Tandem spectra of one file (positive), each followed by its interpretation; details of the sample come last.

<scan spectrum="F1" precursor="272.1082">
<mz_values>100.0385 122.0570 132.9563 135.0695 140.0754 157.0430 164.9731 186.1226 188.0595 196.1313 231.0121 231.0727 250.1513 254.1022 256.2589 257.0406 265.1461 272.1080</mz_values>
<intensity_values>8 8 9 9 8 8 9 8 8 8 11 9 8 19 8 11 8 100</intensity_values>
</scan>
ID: Best ion formula, uncertain: C10H19NNaO6+. This ion alone may not settle the call. tR 1.5 min.

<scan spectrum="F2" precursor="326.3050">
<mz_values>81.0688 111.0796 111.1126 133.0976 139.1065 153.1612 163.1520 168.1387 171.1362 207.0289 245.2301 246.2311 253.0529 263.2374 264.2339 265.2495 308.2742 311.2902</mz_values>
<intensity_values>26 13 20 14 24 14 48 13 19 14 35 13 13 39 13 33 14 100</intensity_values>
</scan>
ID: Best ion formula, uncertain: C20H40NO2+. Much of the strong signal is not assigned to this ion. tR 1.2 min.

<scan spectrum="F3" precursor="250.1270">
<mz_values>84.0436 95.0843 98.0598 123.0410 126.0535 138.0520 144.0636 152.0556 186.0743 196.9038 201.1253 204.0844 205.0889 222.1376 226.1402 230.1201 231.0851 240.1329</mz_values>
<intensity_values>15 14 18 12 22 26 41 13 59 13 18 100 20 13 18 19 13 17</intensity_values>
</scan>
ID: Tentatively CCOC1OC(CO)C(O)C(O)C1NC(C)=O (C10H19NO6, [M+H]+). A better scan would help confirm this. (p = 0.53). tR 1.5 min.
Peak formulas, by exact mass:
  204.0844: C8H14NO5+
  186.0743: C8H12NO4+
  152.0556: C4H10NO5+
  126.0535: C6H8NO2+
  98.0598: C5H8NO+
  95.0843: C7H11+
  84.0436: C4H6NO+
Structure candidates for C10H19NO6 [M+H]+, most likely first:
  CCOC1OC(CO)C(O)C(O)C1NC(C)=O 0.53
  none of these 0.47

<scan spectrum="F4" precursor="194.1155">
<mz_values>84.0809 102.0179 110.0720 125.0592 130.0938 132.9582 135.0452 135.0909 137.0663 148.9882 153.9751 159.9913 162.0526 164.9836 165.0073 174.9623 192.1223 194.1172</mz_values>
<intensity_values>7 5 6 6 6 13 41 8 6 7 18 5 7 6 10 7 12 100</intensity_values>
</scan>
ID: Composition C11H16NO2+; not identified further. A better scan would help confirm this. tR 1.6 min.

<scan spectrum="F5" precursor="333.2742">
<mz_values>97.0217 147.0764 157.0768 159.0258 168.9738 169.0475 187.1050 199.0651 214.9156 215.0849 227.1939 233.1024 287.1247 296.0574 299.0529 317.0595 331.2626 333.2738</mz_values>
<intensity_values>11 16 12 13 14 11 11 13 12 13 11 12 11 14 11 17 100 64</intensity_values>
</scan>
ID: Best ion formula, uncertain: C20H38NaO2+. This ion alone may not settle the call. tR 1.3 min.

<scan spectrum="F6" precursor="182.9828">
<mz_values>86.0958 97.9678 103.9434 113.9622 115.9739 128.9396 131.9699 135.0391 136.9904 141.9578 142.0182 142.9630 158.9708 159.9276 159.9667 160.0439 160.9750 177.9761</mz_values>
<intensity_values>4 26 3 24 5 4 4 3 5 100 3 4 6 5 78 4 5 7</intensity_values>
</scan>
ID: Reads as inorganic or metal-containing ion. (p = 0.80). tR 1.5 min.

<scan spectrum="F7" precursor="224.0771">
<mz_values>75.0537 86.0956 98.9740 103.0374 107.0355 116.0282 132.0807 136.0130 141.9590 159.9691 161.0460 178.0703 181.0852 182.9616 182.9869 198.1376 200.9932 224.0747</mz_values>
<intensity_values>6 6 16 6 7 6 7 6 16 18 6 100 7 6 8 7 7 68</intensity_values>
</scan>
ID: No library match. No confident formula. Precursor loses CH2O2 to 178.0703. Fragments with one fitting formula: 103.0374 C4H7O3+, 86.0956 C5H12N+, 75.0537 C2H7N2O+. tR 1.5 min.

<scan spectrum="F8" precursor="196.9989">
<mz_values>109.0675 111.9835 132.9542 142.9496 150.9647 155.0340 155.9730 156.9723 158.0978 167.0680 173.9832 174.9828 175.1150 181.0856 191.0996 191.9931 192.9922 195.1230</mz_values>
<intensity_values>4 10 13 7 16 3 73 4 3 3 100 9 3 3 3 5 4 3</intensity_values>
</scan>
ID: Reads as inorganic or metal-containing ion. (p = 0.80). tR 1.6 min.

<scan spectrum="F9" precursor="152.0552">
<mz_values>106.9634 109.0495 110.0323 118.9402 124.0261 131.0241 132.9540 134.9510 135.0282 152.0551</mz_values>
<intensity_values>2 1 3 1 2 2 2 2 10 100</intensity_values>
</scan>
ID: Composition C5H6N5O+; not identified further. A better scan would help confirm this. tR 1.4 min.

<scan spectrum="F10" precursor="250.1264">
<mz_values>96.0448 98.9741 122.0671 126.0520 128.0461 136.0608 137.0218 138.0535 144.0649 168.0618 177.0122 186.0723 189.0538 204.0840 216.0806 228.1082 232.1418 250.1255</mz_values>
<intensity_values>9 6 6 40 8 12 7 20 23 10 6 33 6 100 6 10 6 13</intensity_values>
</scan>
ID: Composition C10H20NO6+; not identified further. A better scan would help confirm this. Much of the strong signal is not assigned to this ion. tR 1.5 min.

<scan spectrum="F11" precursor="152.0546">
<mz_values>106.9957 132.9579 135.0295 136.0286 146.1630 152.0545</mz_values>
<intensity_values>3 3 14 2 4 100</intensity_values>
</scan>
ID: Best ion formula, uncertain: C4H10NO5+. (p = 0.54). tR 1.3 min.
Peak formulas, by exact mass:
  152.0545: C4H10NO5+ (precursor)
  135.0295: C4H7O5+

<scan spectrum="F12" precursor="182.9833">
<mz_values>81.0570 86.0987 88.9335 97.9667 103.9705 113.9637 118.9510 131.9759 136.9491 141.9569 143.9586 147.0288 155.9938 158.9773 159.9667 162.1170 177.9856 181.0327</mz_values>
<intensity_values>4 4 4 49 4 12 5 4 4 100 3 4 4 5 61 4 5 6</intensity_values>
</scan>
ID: Reads as inorganic or metal-containing ion. (p = 0.80). tR 1.5 min.

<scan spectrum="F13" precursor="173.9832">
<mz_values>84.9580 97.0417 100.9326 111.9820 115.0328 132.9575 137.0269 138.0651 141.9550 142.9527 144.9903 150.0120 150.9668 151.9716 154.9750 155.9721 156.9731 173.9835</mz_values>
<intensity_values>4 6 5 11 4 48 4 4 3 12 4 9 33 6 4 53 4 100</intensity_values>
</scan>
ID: Reads as inorganic or metal-containing ion. (p = 0.80). tR 1.3 min.

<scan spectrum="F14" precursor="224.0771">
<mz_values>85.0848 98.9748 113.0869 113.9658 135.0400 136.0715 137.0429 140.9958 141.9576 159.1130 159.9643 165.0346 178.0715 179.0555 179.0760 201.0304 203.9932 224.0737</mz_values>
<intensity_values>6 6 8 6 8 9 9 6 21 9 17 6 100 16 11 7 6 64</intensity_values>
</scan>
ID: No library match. Candidate ion formulas, none certain: C7H14NO7+, score 0.16. Precursor loses CH3NO to 179.0555, CH2O2 to 178.0715. tR 1.4 min.

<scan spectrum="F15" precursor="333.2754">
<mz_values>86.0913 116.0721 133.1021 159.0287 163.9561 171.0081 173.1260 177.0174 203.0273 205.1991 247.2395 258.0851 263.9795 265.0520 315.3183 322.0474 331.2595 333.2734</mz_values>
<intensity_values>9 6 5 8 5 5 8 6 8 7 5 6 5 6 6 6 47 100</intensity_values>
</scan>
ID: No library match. No confident formula. Fragments with one fitting formula: 116.0721 C5H10NO2+. tR 1.3 min.

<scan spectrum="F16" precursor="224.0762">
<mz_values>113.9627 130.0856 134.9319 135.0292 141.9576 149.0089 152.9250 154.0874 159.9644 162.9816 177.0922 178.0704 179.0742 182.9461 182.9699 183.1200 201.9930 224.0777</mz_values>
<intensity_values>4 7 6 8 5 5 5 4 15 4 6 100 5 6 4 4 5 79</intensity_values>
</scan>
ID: Ion C8H10N5O3+, likely [M+H]+ of C8H9N5O3; structure open. A better scan would help confirm this. (p = 0.79). tR 1.5 min.
Peak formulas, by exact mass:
  224.0777: C8H10N5O3+ (precursor)
  178.0704: C7H8N5O+
  135.0292: C5H3N4O+
Structure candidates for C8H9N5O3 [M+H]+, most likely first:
  N2-Carboxyethyl-guanine, O=C(O)CCNc1nc2nc[nH]c2c(=O)[nH]1 0.22
  2-[(6-oxo-1,7-dihydropurin-2-yl)amino]propanoic acid, CC(Nc1nc2nc[nH]c2c(=O)[nH]1)C(=O)O 0.04
  none of these 0.74

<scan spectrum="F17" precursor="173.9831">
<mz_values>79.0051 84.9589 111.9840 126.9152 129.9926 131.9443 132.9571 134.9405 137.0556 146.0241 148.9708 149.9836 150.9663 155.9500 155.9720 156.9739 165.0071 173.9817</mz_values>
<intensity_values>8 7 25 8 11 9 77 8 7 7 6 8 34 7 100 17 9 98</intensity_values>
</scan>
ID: Reads as inorganic or metal-containing ion. (p = 0.80). tR 1.3 min.

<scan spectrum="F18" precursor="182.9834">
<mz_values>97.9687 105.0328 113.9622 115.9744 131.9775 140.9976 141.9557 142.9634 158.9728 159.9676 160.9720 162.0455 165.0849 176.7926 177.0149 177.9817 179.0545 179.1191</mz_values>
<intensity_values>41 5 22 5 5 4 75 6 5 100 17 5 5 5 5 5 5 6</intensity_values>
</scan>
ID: Reads as inorganic or metal-containing ion. (p = 0.80). tR 1.5 min.

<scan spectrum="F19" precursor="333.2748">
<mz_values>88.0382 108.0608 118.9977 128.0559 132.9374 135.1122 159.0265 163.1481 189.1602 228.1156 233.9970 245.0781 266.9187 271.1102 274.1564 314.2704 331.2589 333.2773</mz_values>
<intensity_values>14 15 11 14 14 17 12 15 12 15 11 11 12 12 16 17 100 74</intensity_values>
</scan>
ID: Best ion formula, uncertain: C22H37O2+. A better scan would help confirm this. Much of the strong signal is not assigned to this ion. tR 1.4 min.

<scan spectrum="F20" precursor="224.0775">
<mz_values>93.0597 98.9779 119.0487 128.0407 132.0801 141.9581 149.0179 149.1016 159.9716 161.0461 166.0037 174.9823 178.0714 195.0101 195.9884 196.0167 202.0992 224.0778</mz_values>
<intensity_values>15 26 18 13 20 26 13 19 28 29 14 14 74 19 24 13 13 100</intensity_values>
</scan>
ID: Best ion formula, uncertain: C8H10N5O3+. A better scan would help confirm this. Much of the strong signal is not assigned to this ion. tR 1.4 min.

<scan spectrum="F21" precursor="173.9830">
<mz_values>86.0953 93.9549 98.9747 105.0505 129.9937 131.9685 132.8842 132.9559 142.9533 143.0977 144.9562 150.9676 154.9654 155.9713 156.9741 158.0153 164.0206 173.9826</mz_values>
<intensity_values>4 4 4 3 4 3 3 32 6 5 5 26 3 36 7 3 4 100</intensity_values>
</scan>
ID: Reads as inorganic or metal-containing ion. (p = 0.80). tR 1.3 min.

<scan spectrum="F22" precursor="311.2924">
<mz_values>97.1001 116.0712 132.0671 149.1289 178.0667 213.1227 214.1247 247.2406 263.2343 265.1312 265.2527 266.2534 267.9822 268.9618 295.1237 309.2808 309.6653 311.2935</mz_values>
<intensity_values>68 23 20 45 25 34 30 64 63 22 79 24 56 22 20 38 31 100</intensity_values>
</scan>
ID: Best ion formula, uncertain: C20H39O2+. Much of the strong signal is not assigned to this ion. tR 1.6 min.

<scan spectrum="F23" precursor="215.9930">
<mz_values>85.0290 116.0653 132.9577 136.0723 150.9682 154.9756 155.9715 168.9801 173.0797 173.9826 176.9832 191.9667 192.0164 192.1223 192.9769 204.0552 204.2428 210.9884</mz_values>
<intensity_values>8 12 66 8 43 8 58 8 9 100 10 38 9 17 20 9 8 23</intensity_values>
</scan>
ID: Reads as inorganic or metal-containing ion. A better scan would help confirm this. (p = 0.78). tR 1.2 min.

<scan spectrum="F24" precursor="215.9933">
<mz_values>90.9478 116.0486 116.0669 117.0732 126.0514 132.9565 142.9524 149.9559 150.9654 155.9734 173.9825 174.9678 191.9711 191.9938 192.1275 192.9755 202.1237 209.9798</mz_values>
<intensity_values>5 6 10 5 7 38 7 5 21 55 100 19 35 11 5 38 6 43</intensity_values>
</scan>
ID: Best ion formula, uncertain: C5H7NNaO5S+. (p = 0.51). tR 1.2 min.
Peak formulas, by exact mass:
  173.9825: C3H5NNaO4S+
  155.9734: C3H3NNaO3S+
  132.9565: CH2NaO4S+

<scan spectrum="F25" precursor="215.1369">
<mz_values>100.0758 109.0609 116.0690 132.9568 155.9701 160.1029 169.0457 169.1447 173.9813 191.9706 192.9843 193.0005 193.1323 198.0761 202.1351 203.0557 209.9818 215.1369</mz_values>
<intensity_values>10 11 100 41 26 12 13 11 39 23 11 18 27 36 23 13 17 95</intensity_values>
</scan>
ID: Composition C10H19N2O3+; not identified further. A better scan would help confirm this. Much of the strong signal is not assigned to this ion. tR 1.6 min.

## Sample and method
Sample origin: Mus musculus
Acquired on: maXis
Study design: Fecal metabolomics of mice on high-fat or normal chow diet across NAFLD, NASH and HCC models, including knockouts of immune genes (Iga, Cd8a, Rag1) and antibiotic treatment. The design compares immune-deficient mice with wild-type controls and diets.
Strain: C57Bl/6
Treatment: normal chow diet
Method: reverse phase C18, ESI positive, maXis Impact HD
Health: NASH,lean, adenomas
Material: feces
Extract: ethanol-water (9:1)
Genotype: wild type
Antibiotics: none
Time: 11 months
Study: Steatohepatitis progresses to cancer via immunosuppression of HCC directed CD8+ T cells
